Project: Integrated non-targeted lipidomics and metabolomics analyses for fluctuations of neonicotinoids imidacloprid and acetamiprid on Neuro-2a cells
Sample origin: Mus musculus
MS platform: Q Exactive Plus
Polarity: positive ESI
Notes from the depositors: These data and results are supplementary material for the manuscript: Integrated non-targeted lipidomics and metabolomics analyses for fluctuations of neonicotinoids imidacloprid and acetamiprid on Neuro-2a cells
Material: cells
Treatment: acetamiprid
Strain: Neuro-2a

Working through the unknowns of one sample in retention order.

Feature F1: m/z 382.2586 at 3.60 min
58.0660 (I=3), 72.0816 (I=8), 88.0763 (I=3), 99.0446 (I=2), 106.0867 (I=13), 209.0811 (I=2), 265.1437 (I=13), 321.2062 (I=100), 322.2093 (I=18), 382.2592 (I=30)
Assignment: Ranked ion formulas (unconfirmed): C21H36NO5+ (83% of fragment height). Top candidate: [M+H]+ of C21H35NO5. If C21H36NO5+: assigned ions: 321.2062 C19H29O4+, 265.1437 C15H21O4+, 106.0867 C4H12NO2+, 72.0816 C4H10N+. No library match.

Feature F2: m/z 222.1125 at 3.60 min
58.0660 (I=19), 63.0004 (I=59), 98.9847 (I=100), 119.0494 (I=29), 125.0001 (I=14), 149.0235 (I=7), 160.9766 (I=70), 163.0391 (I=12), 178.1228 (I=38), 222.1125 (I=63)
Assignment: Ion formula probably C12H16NO3+. Some main peaks are unassigned, so the spectrum may be mixed.

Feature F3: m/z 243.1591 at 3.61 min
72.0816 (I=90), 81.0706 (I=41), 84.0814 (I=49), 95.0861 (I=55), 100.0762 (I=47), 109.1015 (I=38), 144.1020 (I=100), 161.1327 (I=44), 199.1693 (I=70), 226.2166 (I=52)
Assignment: Mass differences fit CO2 to 199.1693. Low-mass fragments fit 109.1015 C8H13+, 95.0861 C7H11+, 84.0814 C5H10N+, 81.0706 C6H9+, 72.0816 C4H10N+. No formula scored well. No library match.

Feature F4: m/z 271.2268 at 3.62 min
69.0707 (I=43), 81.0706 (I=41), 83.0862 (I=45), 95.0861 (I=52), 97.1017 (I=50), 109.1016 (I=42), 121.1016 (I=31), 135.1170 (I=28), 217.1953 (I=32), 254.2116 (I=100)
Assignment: Ion C16H31O3+, likely [M+H]+ of C16H30O3; structure open.
Peak formulas, by exact mass: 69.0707 C5H9+ | 81.0706 C6H9+ | 83.0862 C6H11+ | 95.0861 C7H11+ | 97.1017 C7H13+ | 109.1016 C8H13+ | 121.1016 C9H13+ | 135.1170 C10H15+ | 217.1953 C16H25+ loss of 3 H2O

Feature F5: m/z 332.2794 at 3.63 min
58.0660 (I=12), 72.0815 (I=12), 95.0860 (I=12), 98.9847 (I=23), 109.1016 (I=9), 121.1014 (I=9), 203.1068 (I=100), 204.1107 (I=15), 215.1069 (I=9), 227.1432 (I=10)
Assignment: Ion formula probably C18H38NO4+. The call may need more than this one scan. Some main peaks are unassigned, so the spectrum may be mixed.

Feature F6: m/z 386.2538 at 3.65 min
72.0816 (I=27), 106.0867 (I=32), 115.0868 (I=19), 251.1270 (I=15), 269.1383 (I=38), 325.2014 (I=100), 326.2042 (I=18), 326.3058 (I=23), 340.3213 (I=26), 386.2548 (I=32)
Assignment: Ion formula probably C20H36NO6+.
Peak formulas, by exact mass: 72.0816 C4H10N+ | 106.0867 C4H12NO2+ | 269.1383 C14H21O5+ | 325.2014 C18H29O5+ loss of C2H7NO | 386.2548 precursor

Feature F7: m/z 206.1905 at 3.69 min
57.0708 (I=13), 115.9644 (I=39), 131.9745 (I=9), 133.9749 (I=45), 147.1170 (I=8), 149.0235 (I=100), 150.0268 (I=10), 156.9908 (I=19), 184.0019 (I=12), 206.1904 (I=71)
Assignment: Low-mass fragments fit 147.1170 C11H15+, 57.0708 C4H9+. No formula scored well. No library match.

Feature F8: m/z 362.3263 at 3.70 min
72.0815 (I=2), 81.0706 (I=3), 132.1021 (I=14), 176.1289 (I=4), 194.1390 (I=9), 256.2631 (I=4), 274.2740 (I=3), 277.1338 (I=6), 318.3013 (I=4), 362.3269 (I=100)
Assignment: Ion formula probably C20H44NO4+. This scan alone may not settle the call.
Peak formulas, by exact mass: 72.0815 C4H10N+ | 81.0706 C6H9+ | 132.1021 C6H14NO2+ | 176.1289 C8H18NO3+ | 194.1390 C8H20NO4+ | 274.2740 C16H36NO2+ loss of C4H8O2 | 318.3013 C18H40NO3+ loss of C2H4O | 362.3269 precursor

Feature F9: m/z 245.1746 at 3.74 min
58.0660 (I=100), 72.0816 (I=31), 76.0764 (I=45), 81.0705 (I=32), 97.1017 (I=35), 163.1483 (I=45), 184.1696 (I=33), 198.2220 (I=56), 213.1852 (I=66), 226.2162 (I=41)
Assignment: The ion is C13H25O4+.

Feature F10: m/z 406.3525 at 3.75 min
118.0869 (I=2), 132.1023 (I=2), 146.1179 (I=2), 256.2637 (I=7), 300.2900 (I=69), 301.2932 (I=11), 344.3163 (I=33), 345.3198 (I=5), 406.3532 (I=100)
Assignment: [M+H]+ of C22H47NO5; a weak lead is CCCCCCCCCCCCN(CCOCCO)CCOCCOCCO or something close to it. Class: Organonitrogen compounds.
Candidates for C22H47NO5 [M+H]+, with the chance of each: CCCCCCCCCCCCN(CCOCCO)CCOCCOCCO: 67% | not listed: 33%
Peak formulas, by exact mass: 256.2637 C16H34NO+ | 300.2900 C18H38NO2+ | 344.3163 C20H42NO3+ loss of C2H6O2 | 406.3532 precursor

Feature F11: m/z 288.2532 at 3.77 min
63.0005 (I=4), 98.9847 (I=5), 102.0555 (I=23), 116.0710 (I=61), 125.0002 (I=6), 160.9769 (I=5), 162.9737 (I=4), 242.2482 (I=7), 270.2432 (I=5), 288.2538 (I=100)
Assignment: [M+H]+ of C16H33NO3; a weak lead is 2-(dodecylamino)-3-hydroxybutanoic acid, CCCCCCCCCCCCNC(C(=O)O)C(C)O or something close to it.
Candidates for C16H33NO3 [M+H]+, with the chance of each: 2-(dodecylamino)-3-hydroxybutanoic acid, CCCCCCCCCCCCNC(C(=O)O)C(C)O: 56% | not listed: 44%
Peak formulas, by exact mass: 102.0555 C4H8NO2+ | 116.0710 C5H10NO2+ | 242.2482 C15H32NO+ loss of CH2O2 | 270.2432 C16H32NO2+ loss of H2O | 288.2538 precursor

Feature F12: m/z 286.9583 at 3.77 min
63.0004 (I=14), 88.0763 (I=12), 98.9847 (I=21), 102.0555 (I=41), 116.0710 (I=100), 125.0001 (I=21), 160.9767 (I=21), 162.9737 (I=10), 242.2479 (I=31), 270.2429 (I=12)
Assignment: Ion formula probably C6H13Cl3O4P+. What was isolated is the M+2 isotope of that ion.

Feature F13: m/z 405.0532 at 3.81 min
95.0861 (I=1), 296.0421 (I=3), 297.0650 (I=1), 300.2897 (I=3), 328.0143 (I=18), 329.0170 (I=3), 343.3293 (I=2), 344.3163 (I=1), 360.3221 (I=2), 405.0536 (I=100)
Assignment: Low-mass fragments fit 95.0861 C7H11+. Ranked ion formulas (unconfirmed): C13H17N4O7S2+ (64% of fragment height). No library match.

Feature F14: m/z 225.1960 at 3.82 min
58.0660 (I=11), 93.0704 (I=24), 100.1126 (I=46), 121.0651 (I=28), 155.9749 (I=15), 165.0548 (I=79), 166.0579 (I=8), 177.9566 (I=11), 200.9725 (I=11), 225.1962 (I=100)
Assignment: Ion formula probably C13H25N2O+.

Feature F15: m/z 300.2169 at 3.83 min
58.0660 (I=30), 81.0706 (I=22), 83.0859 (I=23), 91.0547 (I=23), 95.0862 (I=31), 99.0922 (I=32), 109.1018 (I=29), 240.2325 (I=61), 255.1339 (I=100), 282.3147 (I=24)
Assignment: Ion formula probably C16H30NO4+.
Peak formulas, by exact mass: 81.0706 C6H9+ | 83.0859 C6H11+ | 91.0547 C7H7+ | 95.0862 C7H11+ | 109.1018 C8H13+

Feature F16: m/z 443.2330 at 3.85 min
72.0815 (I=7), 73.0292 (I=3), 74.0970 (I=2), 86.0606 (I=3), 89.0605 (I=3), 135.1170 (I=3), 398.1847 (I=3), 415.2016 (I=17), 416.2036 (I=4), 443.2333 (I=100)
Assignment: Ion formula probably C28H31N2O3+. This scan alone may not settle the call.
Peak formulas, by exact mass: 72.0815 C4H10N+ | 73.0292 C3H5O2+ | 74.0970 C4H12N+ | 86.0606 C4H8NO+ | 135.1170 C10H15+ | 415.2016 C26H27N2O3+ loss of C2H4 | 443.2333 precursor

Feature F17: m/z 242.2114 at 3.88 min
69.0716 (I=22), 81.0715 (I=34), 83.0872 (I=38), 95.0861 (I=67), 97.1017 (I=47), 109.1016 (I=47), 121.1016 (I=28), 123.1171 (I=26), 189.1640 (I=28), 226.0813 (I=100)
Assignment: The ion is C14H28NO2+.
Peak formulas, by exact mass: 95.0861 C7H11+ | 97.1017 C7H13+ | 109.1016 C8H13+ | 121.1016 C9H13+ | 123.1171 C9H15+ | 189.1640 C14H21+ loss of 2 H2O + NH3

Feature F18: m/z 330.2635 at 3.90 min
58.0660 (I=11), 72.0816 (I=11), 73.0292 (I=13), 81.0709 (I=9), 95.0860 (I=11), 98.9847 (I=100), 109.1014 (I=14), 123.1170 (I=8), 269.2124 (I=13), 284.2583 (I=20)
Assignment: The ion is C18H36NO4+.

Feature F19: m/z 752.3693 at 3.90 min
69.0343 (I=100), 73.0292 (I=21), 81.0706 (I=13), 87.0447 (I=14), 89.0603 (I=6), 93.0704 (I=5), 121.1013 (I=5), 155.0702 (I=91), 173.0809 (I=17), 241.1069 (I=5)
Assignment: Ion C34H58NO17+, likely [M+NH4]+ of C34H54O17; structure open. Class: Carboxylic acids and derivatives.
Candidates for C34H54O17 [M+NH4]+, with the chance of each: CCOC(=O)CC(C)OC(=O)CC(C)OC(=O)CC(C)OC(=O)CC(C)OC(=O)CC(C)OC(=O)CC(C)OC(=O)CC(C)OC(=O)CC(C)O (in silico): 21% | not listed: 79%
Peak formulas, by exact mass: 69.0343 C4H5O+ | 73.0292 C3H5O2+ | 81.0706 C6H9+ | 87.0447 C4H7O2+ | 89.0603 C4H9O2+ | 93.0704 C7H9+ | 121.1013 C9H13+ | 155.0702 C8H11O3+ | 173.0809 C8H13O4+ | 241.1069 C12H17O5+

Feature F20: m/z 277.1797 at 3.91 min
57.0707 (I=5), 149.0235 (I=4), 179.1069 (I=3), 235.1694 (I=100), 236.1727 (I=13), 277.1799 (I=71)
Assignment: Ion C17H25O3+, likely [M+H]+ of C17H24O3; structure open.
Candidates for C17H24O3 [M+H]+, with the chance of each: (3,6-ditert-butyl-2-formylphenyl) acetate, CC(=O)Oc1c(C(C)(C)C)ccc(C(C)(C)C)c1C=O: 9% | (2,6-ditert-butyl-4-formylphenyl) acetate, CC(=O)Oc1c(C(C)(C)C)cc(C=O)cc1C(C)(C)C: 4% | CC(=O)OC=C1C=C(C(C)(C)C)C(=O)C(C(C)(C)C)=C1: 3% | not listed: 84%
Peak formulas, by exact mass: 57.0707 C4H9+ | 235.1694 C15H23O2+ loss of C2H2O | 277.1799 precursor

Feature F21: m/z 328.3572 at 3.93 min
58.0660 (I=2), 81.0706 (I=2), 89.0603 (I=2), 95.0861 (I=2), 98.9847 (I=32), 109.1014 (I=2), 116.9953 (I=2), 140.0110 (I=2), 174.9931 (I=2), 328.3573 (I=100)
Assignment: Low-mass fragments fit 109.1014 C8H13+, 95.0861 C7H11+, 89.0603 C4H9O2+, 81.0706 C6H9+, 58.0660 C3H8N+. No formula scored well. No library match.

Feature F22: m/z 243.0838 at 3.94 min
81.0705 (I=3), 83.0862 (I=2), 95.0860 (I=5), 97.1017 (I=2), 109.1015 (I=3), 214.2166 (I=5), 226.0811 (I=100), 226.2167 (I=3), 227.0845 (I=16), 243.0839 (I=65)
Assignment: Ranked ion formulas (unconfirmed): C15H15OS+ (68% of fragment height). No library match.

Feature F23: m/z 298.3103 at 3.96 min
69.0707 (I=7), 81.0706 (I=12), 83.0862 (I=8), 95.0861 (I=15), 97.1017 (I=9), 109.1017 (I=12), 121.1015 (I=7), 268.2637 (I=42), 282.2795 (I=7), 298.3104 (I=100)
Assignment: Ion formula probably C19H40NO+. May be an in-source fragment.
Peak formulas, by exact mass: 69.0707 C5H9+ | 81.0706 C6H9+ | 83.0862 C6H11+ | 95.0861 C7H11+ | 97.1017 C7H13+ | 109.1017 C8H13+ | 121.1015 C9H13+ | 268.2637 C17H34NO+ loss of C2H6 | 282.2795 C18H36NO+ loss of CH4 | 298.3104 precursor

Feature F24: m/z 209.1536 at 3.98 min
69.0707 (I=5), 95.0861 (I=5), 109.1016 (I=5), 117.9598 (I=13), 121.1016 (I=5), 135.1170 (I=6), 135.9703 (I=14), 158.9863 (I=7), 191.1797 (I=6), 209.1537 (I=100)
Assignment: The ion is C13H21O2+.
Peak formulas, by exact mass: 69.0707 C5H9+ | 95.0861 C7H11+ | 109.1016 C8H13+ | 121.1016 C9H13+ loss of C4H8O2 | 135.1170 C10H15+ loss of C3H6O2 | 209.1537 precursor

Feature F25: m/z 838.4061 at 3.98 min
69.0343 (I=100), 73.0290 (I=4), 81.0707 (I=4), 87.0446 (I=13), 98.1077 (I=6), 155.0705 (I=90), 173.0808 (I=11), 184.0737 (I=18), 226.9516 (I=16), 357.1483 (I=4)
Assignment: Ion C38H64NO19+, likely [M+NH4]+ of C38H60O19; structure open.
Candidates for C38H60O19 [M+NH4]+, with the chance of each: CCOC(=O)CC(C)OC(=O)CC(C)OC(=O)CC(C)OC(=O)CC(C)OC(=O)CC(C)OC(=O)CC(C)OC(=O)CC(C)OC(=O)CC(C)OC(=O)CC(C)O (in silico): 15% | not listed: 85%
Peak formulas, by exact mass: 69.0343 C4H5O+ | 73.0290 C3H5O2+ | 81.0707 C6H9+ | 87.0446 C4H7O2+ | 155.0705 C8H11O3+ | 173.0808 C8H13O4+ | 184.0737 C9H12O4+• | 357.1483 C24H21O3+

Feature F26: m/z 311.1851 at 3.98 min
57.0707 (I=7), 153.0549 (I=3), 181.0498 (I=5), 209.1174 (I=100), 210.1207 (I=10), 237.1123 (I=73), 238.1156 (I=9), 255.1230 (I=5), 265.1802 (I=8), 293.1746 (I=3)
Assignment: Ion C17H27O5+, likely [M+H]+ of C17H26O5; structure open.
Peak formulas, by exact mass: 57.0707 C4H9+ | 181.0498 C9H9O4+ | 209.1174 C12H17O3+ | 237.1123 C13H17O4+ loss of C4H10O | 255.1230 C13H19O5+ loss of C4H8 | 265.1802 C16H25O3+ loss of CH2O2

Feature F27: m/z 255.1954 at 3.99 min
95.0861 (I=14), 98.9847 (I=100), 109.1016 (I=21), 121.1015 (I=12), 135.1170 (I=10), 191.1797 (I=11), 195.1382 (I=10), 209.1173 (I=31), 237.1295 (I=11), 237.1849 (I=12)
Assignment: The ion is C15H27O3+. Some main peaks are unassigned, so the spectrum may be mixed.

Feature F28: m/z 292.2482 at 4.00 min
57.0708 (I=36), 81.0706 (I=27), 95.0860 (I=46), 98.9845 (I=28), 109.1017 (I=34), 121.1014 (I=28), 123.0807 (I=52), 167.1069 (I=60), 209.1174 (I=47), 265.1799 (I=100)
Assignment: Low-mass fragments fit 81.0706 C6H9+, 57.0708 C4H9+. No formula scored well. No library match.

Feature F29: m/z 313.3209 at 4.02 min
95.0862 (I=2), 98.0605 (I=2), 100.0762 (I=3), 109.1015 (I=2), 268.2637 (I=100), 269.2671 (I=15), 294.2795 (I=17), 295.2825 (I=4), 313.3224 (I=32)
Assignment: Likely N-[3-(dimethylamino)propyl]tetradecanamide, CCCCCCCCCCCCCC(=O)NCCCN(C)C or a close isomer (C19H40N2O, [M+H]+). Class: Fatty Acyls.
Candidates for C19H40N2O [M+H]+, with the chance of each: N-[3-(dimethylamino)propyl]tetradecanamide, CCCCCCCCCCCCCC(=O)NCCCN(C)C: 79% | not listed: 21%
Peak formulas, by exact mass: 268.2637 C17H34NO+ loss of C2H7N | 313.3224 precursor

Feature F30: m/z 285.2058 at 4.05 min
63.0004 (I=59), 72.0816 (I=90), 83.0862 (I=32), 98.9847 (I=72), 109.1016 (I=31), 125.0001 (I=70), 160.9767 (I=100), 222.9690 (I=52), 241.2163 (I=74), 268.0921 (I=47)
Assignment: The ion is C16H29O4+. This ion alone may not settle the call.

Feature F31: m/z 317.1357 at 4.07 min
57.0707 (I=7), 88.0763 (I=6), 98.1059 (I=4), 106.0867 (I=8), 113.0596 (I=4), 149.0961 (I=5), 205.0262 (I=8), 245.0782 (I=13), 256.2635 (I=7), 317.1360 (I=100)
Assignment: Ion formula probably C16H22NaO5+.
Peak formulas, by exact mass: 57.0707 C4H9+ | 113.0596 C6H9O2+ | 149.0961 C10H13O+ | 245.0782 C12H14NaO4+ loss of C4H8O | 317.1360 precursor

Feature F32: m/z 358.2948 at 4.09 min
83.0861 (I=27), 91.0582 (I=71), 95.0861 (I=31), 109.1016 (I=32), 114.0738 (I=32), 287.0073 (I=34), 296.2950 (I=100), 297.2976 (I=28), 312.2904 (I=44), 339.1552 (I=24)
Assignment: Ion formula probably C20H40NO4+.
Peak formulas, by exact mass: 83.0861 C6H11+ | 95.0861 C7H11+ | 109.1016 C8H13+ | 296.2950 C19H38NO+ loss of CH2O3 | 312.2904 C19H38NO2+ loss of CH2O2

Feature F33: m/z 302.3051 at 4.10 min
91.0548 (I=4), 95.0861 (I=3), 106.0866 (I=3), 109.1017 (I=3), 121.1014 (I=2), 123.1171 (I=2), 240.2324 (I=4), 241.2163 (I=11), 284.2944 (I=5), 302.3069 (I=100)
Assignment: Ion formula probably C18H40NO2+.
Candidates for C18H36O2 [M+NH4]+, with the chance of each: stearic acid, CCCCCCCCCCCCCCCCCC(=O)O: 26% | not listed: 74%
Peak formulas, by exact mass: 95.0861 C7H11+ | 106.0866 C4H12NO2+ | 109.1017 C8H13+ | 121.1014 C9H13+ | 123.1171 C9H15+ | 240.2324 C15H30NO+ loss of C3H10O | 284.2944 C18H38NO+ loss of H2O | 302.3069 precursor

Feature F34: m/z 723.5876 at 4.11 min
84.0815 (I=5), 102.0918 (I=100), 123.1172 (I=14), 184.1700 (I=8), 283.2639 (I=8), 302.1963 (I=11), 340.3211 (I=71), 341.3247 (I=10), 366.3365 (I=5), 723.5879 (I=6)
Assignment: Ion formula probably C42H79N2O7+.
Peak formulas, by exact mass: 84.0815 C5H10N+ | 102.0918 C5H12NO+ | 123.1172 C9H15+ | 184.1700 C11H22NO+ | 283.2639 C18H35O2+ | 302.1963 C15H28NO5+ | 340.3211 C21H42NO2+ | 366.3365 C23H44NO2+ | 723.5879 precursor
